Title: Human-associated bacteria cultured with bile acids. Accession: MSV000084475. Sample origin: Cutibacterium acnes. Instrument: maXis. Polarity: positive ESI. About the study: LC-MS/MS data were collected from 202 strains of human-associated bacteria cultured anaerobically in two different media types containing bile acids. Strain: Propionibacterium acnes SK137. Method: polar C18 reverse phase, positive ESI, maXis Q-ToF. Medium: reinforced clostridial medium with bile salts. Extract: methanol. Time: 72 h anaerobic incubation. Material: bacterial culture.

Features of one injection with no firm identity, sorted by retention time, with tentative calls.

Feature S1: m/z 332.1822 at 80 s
84.043 262
84.081 193 C5H10N+
85.047 71
86.096 999 C5H12N+
90.055 147 C3H8NO2+
102.055 187 C4H8NO2+
110.067 81
122.059 191
126.058 115
127.083 128
129.102 164 C6H13N2O+
132.079 87
133.085 71 C6H13O3+
141.062 80
157.061 119 C6H9N2O3+
191.120 87
197.129 97 C10H17N2O2+
201.085 414
215.132 120
231.124 69
238.120 72 C11H16N3O3+ (loss of C3H10O3)
330.167 70
Interpretation: Ion formula probably C14H26N3O6+.
Candidates for C14H25N3O6 [M+H]+, with the chance of each: Ile-Glu-Ala, CCC(C)C(N)C(=O)NC(CCC(=O)O)C(=O)NC(C)C(=O)O 22%; Glu-Ala-Leu, CC(C)CC(NC(=O)C(C)NC(=O)C(N)CCC(=O)O)C(=O)O 4%; Ala-Glu-Ile, CCC(C)C(NC(=O)C(CCC(=O)O)NC(=O)C(C)N)C(=O)O 3%; not listed 71%

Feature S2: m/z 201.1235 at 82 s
81.056 74
84.079 232
85.008 122
86.061 80 C4H8NO+
86.096 999 C5H12N+
87.098 87
100.074 61
107.996 60
110.094 77
112.021 99
114.038 165
115.980 71
116.067 208
128.108 138 C7H14NO+ (loss of C2H3NO2)
128.950 98
129.102 73 C6H13N2O+ (loss of C3H4O2)
131.005 74
144.029 58
146.955 74
153.103 114 C8H13N2O+ (loss of CH4O2)
171.086 62
175.117 85
Interpretation: Ion formula probably C9H17N2O3+.
Candidates for C9H16N2O3 [M+H]+, with the chance of each: CC(C)CC1N=C(O)C(CO)N=C1O 6%; C=C(N)C(=O)NC(C(=O)O)C(C)CC (in silico) 4%; not listed 90%

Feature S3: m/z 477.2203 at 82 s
84.043 148
86.094 318
102.053 298
118.086 213 C5H12NO2+
129.103 203 C6H13N2O+
140.070 490
141.065 168 C6H9N2O2+
158.087 148
159.075 195
167.079 170
168.066 221 C8H10NO3+
183.112 554 C9H15N2O2+
203.103 999 C8H15N2O4+
212.129 138 C11H18NO3+
216.119 216
229.120 656 C13H15N3O+•
230.141 440 C14H18N2O+•
231.096 618
249.083 256 C7H13N4O6+
251.138 217 C13H19N2O3+
278.150 142 C14H20N3O3+
312.171 160 C18H22N3O2+
Interpretation: Ion C19H33N4O10+, likely [M+H]+ of C19H32N4O10; structure open. This scan alone may not settle the call.

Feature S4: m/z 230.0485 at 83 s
83.013 178 C4H3O2+
84.082 85
85.027 520
86.007 90
86.096 110
86.988 88
100.024 129
110.070 96
111.091 80
115.021 152 C5H7OS+
122.062 96
126.055 999 C6H8NO2+
127.056 156
128.053 128 C6H10NS+
140.072 200
156.047 179 C7H10NOS+ (loss of C2H2O3)
181.097 103
182.101 141
184.043 749 C8H10NO2S+ (loss of CH2O2)
185.047 83
210.093 84
230.050 84 precursor
Interpretation: Ion C9H12NO4S+, likely [M+H]+ of C9H11NO4S; structure open. This scan alone may not settle the call.

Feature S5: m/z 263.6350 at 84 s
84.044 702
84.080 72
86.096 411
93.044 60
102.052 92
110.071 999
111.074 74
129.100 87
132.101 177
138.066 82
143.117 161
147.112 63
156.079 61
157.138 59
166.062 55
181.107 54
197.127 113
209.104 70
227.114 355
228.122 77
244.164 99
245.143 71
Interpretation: No confident match or formula.

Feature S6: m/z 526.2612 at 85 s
86.096 320 C5H12N+
110.070 999
155.090 96
166.058 99
187.070 116 C5H9N5O3+•
187.107 197 C8H15N2O3+
209.102 213
215.138 97
227.113 849
228.115 193
230.138 258 C11H20NO4+
244.128 157
290.138 113 C16H20NO4+
293.150 285 C15H21N2O4+
305.145 95 C11H21N4O6+
327.118 94 C14H19N2O7+
341.180 202
341.226 133
437.205 159 C20H29N4O7+ (loss of C2H7N3O)
440.200 192 C20H30N3O8+ (loss of C2H6N4)
508.256 165
526.260 140 precursor
Interpretation: Ion C22H36N7O8+, likely [M+H]+ of C22H35N7O8; structure open. Class: Polypeptides. This scan alone may not settle the call.
Candidates for C22H35N7O8 [M+H]+, with the chance of each: CCC(C)C(NC(=O)CNC(=O)C(N)CCC(=O)O)C(=O)NC(Cc1cnc[nH]1)C(=O)NC(C)C(=O)O (in silico) 11%; CC(C)CC(NC(=O)CNC(=O)C(N)CCC(=O)O)C(=O)NC(Cc1cnc[nH]1)C(=O)NC(C)C(=O)O 6%; not listed 83%

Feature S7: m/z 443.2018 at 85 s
107.050 110 C7H7O+
114.053 173
116.070 319 C5H10NO2+
136.075 359 C8H10NO+
150.092 321 C9H12NO+
198.115 150 C13H14N2+•
214.086 154 C13H12NO2+
216.121 380
242.104 217 C14H14N2O2+•
244.126 199
260.094 114
262.104 170
279.132 130
280.118 999 C14H18NO5+
281.120 287
357.142 525 C16H23NO8+•
358.146 183
359.158 369 C16H25NO8+•
360.165 111 C16H26NO8+ (loss of C4H5NO)
405.165 420
406.170 138
423.175 110
Interpretation: Ion C20H31N2O9+, likely [M+H]+ of C20H30N2O9; structure open.
Candidates for C20H30N2O9 [M+H]+, with the chance of each: CC(C)C(NC(=O)C(Cc1ccc(O)cc1)NCC(=O)C(O)C(O)C(O)CO)C(=O)O (in silico) 6%; CC(C)C(NC(=O)C(Cc1ccc(O)cc1)NCC1(O)OC(CO)C(O)C1O)C(=O)O (in silico) 5%; not listed 89%

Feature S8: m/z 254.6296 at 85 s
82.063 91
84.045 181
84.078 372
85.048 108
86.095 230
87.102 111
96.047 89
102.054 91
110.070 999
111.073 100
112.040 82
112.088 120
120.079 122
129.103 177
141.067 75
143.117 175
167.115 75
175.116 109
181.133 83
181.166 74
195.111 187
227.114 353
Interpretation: Unassigned.

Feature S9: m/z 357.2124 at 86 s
84.043 382
84.080 259 C5H10N+
86.060 223 C4H8NO+
86.095 412 C5H12N+
87.098 136
110.068 242
129.102 999 C6H13N2O+
130.050 247 C5H8NO3+
131.054 116
141.067 104 C6H9N2O2+
143.117 165 C7H15N2O+
147.077 344 C5H11N2O3+
167.085 99 C13H11+
175.119 103 C6H15N4O2+
183.146 164
187.106 253
189.085 405
216.125 143 C13H16N2O+•
227.100 125
240.135 126 C11H18N3O3+
244.130 343 C10H18N3O4+
247.117 111
Interpretation: Tentatively Ile-Pro-Gln, CCC(C)C(N)C(=O)N1CCCC1C(=O)NC(CCC(N)=O)C(=O)O or a related isomer (C16H28N4O5, [M+H]+). This scan alone may not settle the call.
Candidates for C16H28N4O5 [M+H]+, with the chance of each: Ile-Pro-Gln, CCC(C)C(N)C(=O)N1CCCC1C(=O)NC(CCC(N)=O)C(=O)O 28%; Leu-Pro-Gln, CC(C)CC(N)C(=O)N1CCCC1C(=O)NC(CCC(N)=O)C(=O)O 14%; not listed 58%

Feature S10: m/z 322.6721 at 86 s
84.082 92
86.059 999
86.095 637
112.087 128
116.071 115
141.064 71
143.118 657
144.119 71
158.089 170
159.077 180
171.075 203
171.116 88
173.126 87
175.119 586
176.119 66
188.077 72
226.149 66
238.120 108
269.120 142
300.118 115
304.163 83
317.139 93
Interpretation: Fragments with one fitting formula: 116.071 C5H10NO2+, 86.059 C4H8NO+, 84.082 C5H10N+.

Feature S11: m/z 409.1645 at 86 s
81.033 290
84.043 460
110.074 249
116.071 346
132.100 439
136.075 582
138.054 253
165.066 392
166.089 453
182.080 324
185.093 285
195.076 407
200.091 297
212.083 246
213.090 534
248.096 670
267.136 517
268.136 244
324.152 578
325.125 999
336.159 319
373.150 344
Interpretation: Fragments with one fitting formula: 116.071 C5H10NO2+.

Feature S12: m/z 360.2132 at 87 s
84.081 112 C5H10N+
86.097 999 C5H12N+
87.099 68
95.060 65 C5H7N2+
102.057 55
110.067 54
112.084 57
129.063 58
129.102 118 C6H13N2O+
133.062 62 C4H9N2O3+
148.062 168
157.105 74
175.119 71
183.110 82
183.148 90
185.058 149 C10H7N3O+•
185.167 205
189.089 100 C10H11N3O+•
242.093 59
247.127 109
248.112 57 C10H18NO6+
261.143 100 C11H21N2O5+ (loss of C5H9NO)
Interpretation: Ion C16H30N3O6+, likely [M+H]+ of C16H29N3O6; structure open.
Candidates for C16H29N3O6 [M+H]+, with the chance of each: Ile-Val-Glu, CCC(C)C(N)C(=O)NC(C(=O)NC(CCC(=O)O)C(=O)O)C(C)C 14%; Leu-Val-Glu, CC(C)CC(N)C(=O)NC(C(=O)NC(CCC(=O)O)C(=O)O)C(C)C 8%; Val-Ile-Glu, CCC(C)C(NC(=O)C(N)C(C)C)C(=O)NC(CCC(=O)O)C(=O)O 7%; Val-Leu-Glu, CC(C)CC(NC(=O)C(N)C(C)C)C(=O)NC(CCC(=O)O)C(=O)O 4%; not listed 67%

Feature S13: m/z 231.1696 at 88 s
84.081 278 C5H10N+
84.959 65
85.027 999
86.006 58
86.095 621 C5H12N+
87.101 106
107.048 92 C7H7O+
112.068 64
120.080 137 C8H10N+
121.066 58
125.044 93
126.055 288 C6H8NO2+
127.006 57
129.079 58
129.098 99
151.053 70
158.036 64
169.103 88
170.060 79
184.041 58
191.105 56
196.012 61
Interpretation: Ion formula C11H23N2O3+; adduct and structure open. Class: Carboxylic acids and derivatives. This scan alone may not settle the call.

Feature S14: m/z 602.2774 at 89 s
84.047 114
101.069 182
147.076 408 C5H11N2O3+
156.077 218 C6H10N3O2+
171.076 999 C7H11N2O3+
188.092 179 C8H14NO4+
189.089 139 C8H9N6+
201.126 159 C12H15N3+•
258.115 114
258.147 130
260.159 213 C11H22N3O4+
284.160 472
315.129 241
317.176 125
333.139 127
343.126 356 C13H19N4O7+
410.215 125
428.208 299 C13H30N7O9+
430.231 878
431.242 306
456.208 230 C19H30N5O8+
475.022 114
Interpretation: Ion C24H40N7O11+, likely [M+H]+ of C24H39N7O11; structure open. Class: Carboxylic acids and derivatives. This scan alone may not settle the call.

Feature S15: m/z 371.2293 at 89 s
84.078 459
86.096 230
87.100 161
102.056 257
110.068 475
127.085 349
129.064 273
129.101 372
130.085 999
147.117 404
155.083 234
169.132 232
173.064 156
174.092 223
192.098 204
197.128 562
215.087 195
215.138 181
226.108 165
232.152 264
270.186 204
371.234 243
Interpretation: Ion formula probably C17H31N4O5+.

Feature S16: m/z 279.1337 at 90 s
84.045 34
84.079 143
87.099 60
91.053 193
100.021 70
116.070 381 C5H10NO2+
119.050 139 C8H7O+
120.050 37
120.080 127 C8H10N+
121.037 31
129.101 47
130.036 54
130.087 31
136.075 999 C8H10NO+
137.079 53
146.030 36
147.043 37
157.097 42 C7H13N2O2+
158.028 130
158.093 77
217.089 33
225.094 33
Interpretation: Ion C14H19N2O4+, likely [M+H]+ of C14H18N2O4; structure open. Class: Carboxylic acids and derivatives. This scan alone may not settle the call.

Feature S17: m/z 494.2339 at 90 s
84.082 178
86.094 279
96.042 207
110.070 251
140.075 170
164.107 163 C10H14NO+
180.064 300
185.091 214 C8H13N2O3+
194.119 315 C11H16NO2+
196.133 219 C11H18NO2+
212.129 335 C11H18NO3+
221.131 204 C17H17+
230.140 999 C14H18N2O+•
237.122 233 C12H17N2O3+
239.143 261 C17H19O+
255.138 189 C17H19O2+
293.148 480
297.102 258
321.142 194
323.165 250
410.192 558 C19H28N3O7+ (loss of CH8O4)
411.190 181
Interpretation: Ion formula probably C20H36N3O11+. This scan alone may not settle the call.

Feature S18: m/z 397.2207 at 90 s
86.059 149
86.096 329 C5H12N+
110.071 999 C5H8N3+
127.085 245
133.970 173
136.072 210 C3H10N3O3+
140.074 270
153.104 197
155.081 188 C7H11N2O2+
169.099 171
171.075 138 C5H9N5O2+•
173.093 158 C7H13N2O3+
184.059 202 C6H8N4O3+•
209.102 171
221.108 195 C15H13N2+
225.105 180
227.115 313
230.138 202 C11H20NO4+
257.152 169 C15H19N3O+•
274.150 158 C10H20N5O4+
308.170 160 C14H22N5O3+ (loss of C3H7NO2)
311.162 329
Interpretation: Ion formula probably C17H29N6O5+. This scan alone may not settle the call.

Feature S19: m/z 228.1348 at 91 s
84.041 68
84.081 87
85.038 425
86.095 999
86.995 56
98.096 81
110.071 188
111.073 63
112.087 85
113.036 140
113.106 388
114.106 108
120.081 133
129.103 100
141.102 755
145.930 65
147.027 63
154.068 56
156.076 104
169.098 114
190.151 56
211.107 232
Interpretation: Ion formula C10H18N3O3+; adduct and structure open.

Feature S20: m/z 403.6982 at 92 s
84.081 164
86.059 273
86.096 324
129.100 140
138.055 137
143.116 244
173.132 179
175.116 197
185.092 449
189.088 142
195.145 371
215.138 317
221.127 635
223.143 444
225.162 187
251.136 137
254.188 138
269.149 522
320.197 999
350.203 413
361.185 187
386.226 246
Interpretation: Fragments with one fitting formula: 173.132 C13H17+, 86.096 C5H12N+, 86.059 C4H8NO+, 84.081 C5H10N+.

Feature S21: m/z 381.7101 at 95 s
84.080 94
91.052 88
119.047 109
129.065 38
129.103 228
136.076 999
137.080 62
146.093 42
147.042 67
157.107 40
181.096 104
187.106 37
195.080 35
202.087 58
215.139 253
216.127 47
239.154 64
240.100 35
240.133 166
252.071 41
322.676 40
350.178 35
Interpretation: Fragments with one fitting formula: 136.076 C8H10NO+, 129.103 C6H13N2O+, 84.080 C5H10N+.

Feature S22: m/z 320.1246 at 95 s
84.043 95
84.081 310 C5H10N+
86.060 127 C4H8NO+
86.097 101 C5H12N+
97.076 104 C5H9N2+
110.071 321 C5H8N3+
116.074 129
119.048 80
120.081 163 C8H10N+
129.106 155
130.064 481 C9H8N+
132.079 271
136.075 91 C8H10NO+
141.067 137 C6H9N2O2+
144.082 135
159.091 999 C10H11N2+
170.061 241
186.078 147 C11H10N2O+•
201.126 93
221.090 139
297.156 87
303.104 99
Interpretation: Ion C15H18N3O5+, likely [M+H]+ of C15H17N3O5; structure open. Class: Carboxylic acids and derivatives.
Candidates for C15H17N3O5 [M+H]+, with the chance of each: Tryptophyl-Aspartate, NC(Cc1c[nH]c2ccccc12)C(=O)NC(CC(=O)O)C(=O)O 39%; aspartyltryptophan, NC(CC(=O)O)C(=O)NC(Cc1c[nH]c2ccccc12)C(=O)O 3%; not listed 58%
